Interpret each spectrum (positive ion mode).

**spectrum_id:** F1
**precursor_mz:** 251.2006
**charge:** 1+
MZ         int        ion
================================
95.087     44
109.103    40
113.097    43
119.085    26         C9H11+
121.102    44
135.116    31         C10H15+
137.096    133        C9H13O+
155.106    162        C9H15O2+
159.116    27
173.132    48         C13H17+
175.147    75         C13H19+
177.127    49         C12H17O+
189.163    38         C14H21+
191.143    108        C13H19O+
191.178    68         C14H23+
193.158    42         C13H21O+
205.158    38         C14H21O+
215.179    96         C16H23+
219.137    31
233.156    71
233.189    429        C16H25O+
251.199    999        C16H27O2+ (precursor)
Interpretation: Ion C16H27O2+, likely [M+H]+ of C16H26O2; structure open. Observed at 470 s.

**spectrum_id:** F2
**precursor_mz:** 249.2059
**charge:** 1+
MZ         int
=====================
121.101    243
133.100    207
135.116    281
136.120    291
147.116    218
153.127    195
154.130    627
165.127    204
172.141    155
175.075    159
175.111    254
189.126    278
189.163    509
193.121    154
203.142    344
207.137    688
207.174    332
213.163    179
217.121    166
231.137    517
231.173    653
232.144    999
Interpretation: Best ion formula, uncertain: C13H29O4+. This spectrum alone may not be enough to confirm it. Observed at 436 s.

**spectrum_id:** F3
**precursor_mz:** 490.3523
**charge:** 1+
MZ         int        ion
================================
61.071     60
68.950     51
93.947     52
98.882     52
104.849    51
105.940    54
152.024    51
165.160    51
165.919    59
181.914    62
214.122    62         C14H16NO+
239.051    54
255.210    53         C19H27+
273.220    244        C19H29O+
290.809    57
377.896    55
383.293    150        C26H39O2+
412.320    216        C27H42NO2+
418.249    322
430.329    999        C27H44NO3+
472.345    225
Interpretation: Ion formula C29H48NO5+; adduct and structure open. This scan alone may not settle the call. Observed at 456 s.

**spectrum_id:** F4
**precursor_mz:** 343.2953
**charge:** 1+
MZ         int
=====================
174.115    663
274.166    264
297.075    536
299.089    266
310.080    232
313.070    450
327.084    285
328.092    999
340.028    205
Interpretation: Ion formula C19H39N2O3+; adduct and structure open. This scan alone may not settle the call. Observed at 472 s.

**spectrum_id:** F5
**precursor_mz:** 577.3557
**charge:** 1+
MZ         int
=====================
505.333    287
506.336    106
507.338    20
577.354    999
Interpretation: Ion C27H54NaO11+, likely [M+Na]+ of C27H54O11; structure open. Likely class: Organooxygen compounds. Another ion of the same compound would help confirm this. Observed at 466 s.

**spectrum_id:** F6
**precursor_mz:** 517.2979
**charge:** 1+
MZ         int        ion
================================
445.275    347        C21H42NaO8+
446.279    199
447.288    10
517.295    999        C24H46NaO10+ (precursor)
Interpretation: Best ion formula, uncertain: C24H46NaO10+. This scan alone may not settle the call. Observed at 443 s.

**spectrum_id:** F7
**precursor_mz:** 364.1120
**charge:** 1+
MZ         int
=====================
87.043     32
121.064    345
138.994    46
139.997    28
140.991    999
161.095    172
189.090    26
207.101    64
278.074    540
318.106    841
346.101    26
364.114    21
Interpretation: Best ion formula, uncertain: C19H21ClNO4+. What was isolated is the M+2 isotope of that ion. Observed at 456 s.

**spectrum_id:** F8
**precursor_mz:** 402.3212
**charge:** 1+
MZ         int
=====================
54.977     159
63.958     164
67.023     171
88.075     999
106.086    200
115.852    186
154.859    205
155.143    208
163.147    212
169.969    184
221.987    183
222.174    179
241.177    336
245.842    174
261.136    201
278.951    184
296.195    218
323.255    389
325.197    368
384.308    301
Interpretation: Neutral losses: H2O to 384.308. Fragments with one fitting formula: 155.143 C10H19O+, 106.086 C4H12NO2+, 88.075 C4H10NO+. Observed at 451 s.

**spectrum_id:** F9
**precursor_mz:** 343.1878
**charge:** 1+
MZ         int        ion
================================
55.054     113        C4H7+
57.069     277        C4H9+
81.069     57         C6H9+
83.085     327        C6H11+
89.059     95         C4H9O2+
98.984     510        H4O4P+
99.043     40
101.095    412        C6H13O+
109.101    45         C8H13+
123.116    236        C9H15+
124.999    254        C2H6O4P+
141.127    215        C9H17O+
143.010    999        C2H8O5P+
169.025    64         C4H10O5P+
187.036    157        C4H12O6P+
199.072    321        C6H16O5P+
243.098    602        C8H20O6P+
244.102    62
255.170    186
285.169    77
325.211    915
326.213    203
Interpretation: [M+H]+ of C14H31O7P; a weak lead is bis(2-butoxyethyl) 2-hydroxyethyl phosphate, CCCCOCCOP(=O)(OCCO)OCCOCCCC or something close to it. Likely class: Organic phosphoric acids and derivatives. Observed at 435 s.
Structure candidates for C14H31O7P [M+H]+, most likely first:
- 39% bis(2-butoxyethyl) 2-hydroxyethyl phosphate, CCCCOCCOP(=O)(OCCO)OCCOCCCC
- 4% CCCCOCCOCCOP(=O)(O)OCCOCCCC (in silico)
- 57% not listed

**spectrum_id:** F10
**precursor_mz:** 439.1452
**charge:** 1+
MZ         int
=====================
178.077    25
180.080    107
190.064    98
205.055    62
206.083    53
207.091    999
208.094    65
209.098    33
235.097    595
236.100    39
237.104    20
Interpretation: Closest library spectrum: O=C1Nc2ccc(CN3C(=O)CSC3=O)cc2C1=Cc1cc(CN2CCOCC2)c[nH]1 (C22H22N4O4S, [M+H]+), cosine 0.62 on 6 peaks; too weak to name it. Observed at 451 s.

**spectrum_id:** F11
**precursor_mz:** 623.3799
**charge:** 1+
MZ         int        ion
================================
373.211    338        C21H29N2O4+
374.213    98
498.294    999        C28H40N3O5+
499.297    480
623.380    264        C35H51N4O6+ (precursor)
Interpretation: Best ion formula, uncertain: C35H51N4O6+. Observed at 476 s.

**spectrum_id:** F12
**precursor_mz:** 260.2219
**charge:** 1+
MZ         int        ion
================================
70.065     31
88.075     672        C4H10NO+
106.086    999        C4H12NO2+
107.089    28
199.169    498        C12H23O2+
200.172    42
242.211    47         C14H28NO2+
260.221    268        C14H30NO3+ (precursor)
Interpretation: Likely N,N-bis(2-hydroxyethyl)decanamide, CCCCCCCCCC(=O)N(CCO)CCO (C14H29NO3, [M+H]+). Likely class: Fatty Acyls. Observed at 439 s.
Structure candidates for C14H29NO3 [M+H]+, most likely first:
- 77% N,N-bis(2-hydroxyethyl)decanamide, CCCCCCCCCC(=O)N(CCO)CCO
- 23% not listed

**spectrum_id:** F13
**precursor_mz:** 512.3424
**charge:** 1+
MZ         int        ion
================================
59.049     139        C3H7O+
103.075    118        C5H11O2+
115.074    85         C6H11O2+
117.090    33
131.070    999        C6H11O3+
189.111    22
Interpretation: Best ion formula, uncertain: C24H50NO10+. Observed at 444 s.

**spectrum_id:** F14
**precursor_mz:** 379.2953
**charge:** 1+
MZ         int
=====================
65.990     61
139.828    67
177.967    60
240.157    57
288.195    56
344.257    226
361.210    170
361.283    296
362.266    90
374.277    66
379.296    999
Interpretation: Best ion formula, uncertain: C22H39N2O3+. Observed at 473 s.

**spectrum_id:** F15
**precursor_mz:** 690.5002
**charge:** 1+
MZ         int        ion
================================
57.034     185        C3H5O+
59.049     457        C3H7O+
73.028     158        C3H5O2+
75.044     394        C3H7O2+
83.085     64         C6H11+
87.044     70         C4H7O2+
89.059     368        C4H9O2+
97.065     154        C6H9O+
99.080     177        C6H11O+
101.059    518        C5H9O2+
103.075    101        C5H11O2+
113.060    190        C6H9O2+
115.075    626        C6H11O2+
117.090    564        C6H13O2+
131.070    170        C6H11O3+
133.085    999        C6H13O3+
173.117    539        C9H17O3+
175.133    111        C9H19O3+
177.113    93
191.126    290
249.170    123
278.764    70
Interpretation: Ion C33H72NO13+, likely [M+NH4]+ of C33H68O13; structure open. Observed at 457 s.

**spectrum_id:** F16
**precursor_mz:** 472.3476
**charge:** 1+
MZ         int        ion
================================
69.069     38
73.064     46         C4H9O+
85.101     405        C6H13+
86.104     30
87.043     36
89.059     999        C4H9O2+
90.062     54
107.070    80         C4H11O3+
117.090    71         C6H13O2+
129.127    98         C8H17O+
133.085    760        C6H13O3+
134.089    44
135.101    21
173.153    156        C10H21O2+
177.111    222        C8H17O4+
178.114    23
217.179    40
221.138    21
239.148    20
353.231    163
354.235    33
371.228    29
Interpretation: [M+NH4]+ of C22H46O9; best candidate, uncertain: CCCCCCOCCOCCOCCOCCOCCOCCOCCOCCO. Observed at 440 s.
Structure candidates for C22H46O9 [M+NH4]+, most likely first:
- 59% CCCCCCOCCOCCOCCOCCOCCOCCOCCOCCO
- 8% CCC(C)CCOCCOCCOCCOCCOCCOCCOCCOCCO
- 33% not listed

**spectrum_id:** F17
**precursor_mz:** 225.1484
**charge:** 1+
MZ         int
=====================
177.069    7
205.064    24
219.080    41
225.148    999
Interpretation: Ion formula C13H21O3+; adduct and structure open. This scan alone may not settle the call. Observed at 445 s.

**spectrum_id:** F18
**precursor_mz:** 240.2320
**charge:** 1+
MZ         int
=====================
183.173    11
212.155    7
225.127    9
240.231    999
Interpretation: Best ion formula, uncertain: C15H30NO+. Observed at 473 s.

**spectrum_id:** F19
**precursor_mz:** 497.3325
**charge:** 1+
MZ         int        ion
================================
59.034     39
59.049     299        C3H7O+
103.075    139        C5H11O2+
117.048    38
117.090    70         C6H13O2+
131.070    999        C6H11O3+
156.076    105
186.131    40
189.127    36
214.790    37
217.192    36
240.760    37
312.048    37
337.327    37
370.401    38
372.141    107
415.232    79
417.250    112
435.899    41
451.287    89
479.268    72
479.997    69
Interpretation: [M+H]+ of C24H48O10; best candidate, uncertain: CCCCCCCOCCOCCOCCOCCOCCOCCOCCOCCC(=O)O. Another ion of the same compound would help confirm this. Observed at 430 s.

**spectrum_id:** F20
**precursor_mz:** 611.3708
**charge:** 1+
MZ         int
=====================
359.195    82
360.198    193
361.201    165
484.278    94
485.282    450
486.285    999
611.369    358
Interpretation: Best ion formula, uncertain: C35H56KO6+. Another ion of the same compound would help confirm this. Some main peaks are unassigned, so the spectrum may be mixed. Observed at 435 s.

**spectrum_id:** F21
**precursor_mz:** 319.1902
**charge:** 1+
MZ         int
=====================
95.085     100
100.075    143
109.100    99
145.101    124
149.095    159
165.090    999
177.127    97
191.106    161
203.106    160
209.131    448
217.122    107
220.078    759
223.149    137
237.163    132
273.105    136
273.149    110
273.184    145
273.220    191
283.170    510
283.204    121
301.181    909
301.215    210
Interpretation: Ion formula C19H27O4+; adduct and structure open. Observed at 459 s.

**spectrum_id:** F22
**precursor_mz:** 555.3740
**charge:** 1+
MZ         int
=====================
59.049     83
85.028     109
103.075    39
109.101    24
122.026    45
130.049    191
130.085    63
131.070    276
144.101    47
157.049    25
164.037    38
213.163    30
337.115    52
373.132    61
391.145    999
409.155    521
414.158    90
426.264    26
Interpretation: Best ion formula, uncertain: C27H55O11+. This scan alone may not settle the call. Some main peaks are unassigned, so the spectrum may be mixed. Observed at 467 s.

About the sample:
Source given for the study: environmental samples
Instrument: LTQ Orbitrap Elite
Sample: extract: PPL solid-phase extraction; method: LC-MS/MS positive mode, LTQ Orbitrap Elite; material: seawater or river water; latitude and longitude as deposited: 32.55 N, 117.08 W; setting: river water (Tijuana River); site: Tijuana River
Project: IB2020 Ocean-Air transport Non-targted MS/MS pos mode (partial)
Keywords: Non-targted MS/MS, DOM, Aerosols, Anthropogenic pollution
